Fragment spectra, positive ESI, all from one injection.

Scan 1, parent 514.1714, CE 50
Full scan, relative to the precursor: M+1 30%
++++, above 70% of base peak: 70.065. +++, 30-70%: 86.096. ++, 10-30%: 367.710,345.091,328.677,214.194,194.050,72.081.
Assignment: By mass alone: 86.096 C5H12N+, 72.081 C4H10N+, 70.065 C4H8N+. Elutes at 410 s.

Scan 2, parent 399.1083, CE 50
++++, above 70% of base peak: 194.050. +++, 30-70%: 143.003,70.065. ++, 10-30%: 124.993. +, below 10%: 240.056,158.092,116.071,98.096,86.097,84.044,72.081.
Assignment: By mass alone: 158.092 C6H12N3O2+, 116.071 C5H10NO2+, 86.097 C5H12N+, 84.044 C4H6NO+, 72.081 C4H10N+, 70.065 C4H8N+. Elutes at 412 s.

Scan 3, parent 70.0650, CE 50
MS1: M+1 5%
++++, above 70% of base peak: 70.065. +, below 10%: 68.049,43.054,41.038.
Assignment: Composition C4H8N+; not identified further. Elutes at 412 s.
Peak assignments: 41.038 = C3H5+; 43.054 = C3H7+; 70.065 = precursor

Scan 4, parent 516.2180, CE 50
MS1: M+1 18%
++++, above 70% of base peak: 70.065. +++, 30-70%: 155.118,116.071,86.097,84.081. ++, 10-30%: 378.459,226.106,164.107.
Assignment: By mass alone: 164.107 C10H14NO+, 116.071 C5H10NO2+, 86.097 C5H12N+, 84.081 C5H10N+, 70.065 C4H8N+. Formula candidates: C29H33F3NO2S+, score 0.19. Elutes at 410 s.

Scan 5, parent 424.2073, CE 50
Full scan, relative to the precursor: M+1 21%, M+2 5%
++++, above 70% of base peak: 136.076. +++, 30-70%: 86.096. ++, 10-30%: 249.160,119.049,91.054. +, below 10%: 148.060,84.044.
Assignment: [M+H]+ of C20H29N3O7; a weak lead is Tyr-Ile-Glu, CCC(C)C(NC(=O)C(N)Cc1ccc(O)cc1)C(=O)NC(CCC(=O)O)C(=O)O or something close to it. Elutes at 413 s.
Peak assignments: 84.044 = C4H6NO+; 86.096 = C5H12N+; 91.054 = C7H7+; 119.049 = C8H7O+; 136.076 = C8H10NO+; 148.060 = C5H10NO4+; 249.160 = C14H21N2O2+
Structure candidates for C20H29N3O7 [M+H]+, most likely first: Tyr-Leu-Glu, CC(C)CC(NC(=O)C(N)Cc1ccc(O)cc1)C(=O)NC(CCC(=O)O)C(=O)O, p=30%; Tyr-Ile-Glu, CCC(C)C(NC(=O)C(N)Cc1ccc(O)cc1)C(=O)NC(CCC(=O)O)C(=O)O, p=5%; Tyr-Glu-Leu, CC(C)CC(NC(=O)C(CCC(=O)O)NC(=O)C(N)Cc1ccc(O)cc1)C(=O)O, p=3%; none of these, p=62%

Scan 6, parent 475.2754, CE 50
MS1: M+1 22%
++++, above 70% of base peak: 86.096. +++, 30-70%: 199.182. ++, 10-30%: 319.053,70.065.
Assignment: Best ion formula, uncertain: C21H39N4O8+. This scan alone may not settle the call. Elutes at 413 s.
Peak assignments: 70.065 = C4H8N+; 86.096 = C5H12N+

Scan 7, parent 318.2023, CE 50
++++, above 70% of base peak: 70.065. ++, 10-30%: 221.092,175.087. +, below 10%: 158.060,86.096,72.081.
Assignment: By mass alone: 86.096 C5H12N+, 72.081 C4H10N+, 70.065 C4H8N+. The spectrum may be mixed. Elutes at 412 s.

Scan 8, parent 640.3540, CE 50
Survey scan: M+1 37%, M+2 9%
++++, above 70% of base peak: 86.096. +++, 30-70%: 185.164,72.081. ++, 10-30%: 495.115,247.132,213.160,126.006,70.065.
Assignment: By mass alone: 86.096 C5H12N+, 72.081 C4H10N+, 70.065 C4H8N+. Elutes at 413 s.

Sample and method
Source: Escherichia coli
MS platform: Thermo Orbitrap Exploris 240
Run details: time: 2 h; material: culture supernatant; strain: clinical isolate; dose: 4x MIC
Dataset: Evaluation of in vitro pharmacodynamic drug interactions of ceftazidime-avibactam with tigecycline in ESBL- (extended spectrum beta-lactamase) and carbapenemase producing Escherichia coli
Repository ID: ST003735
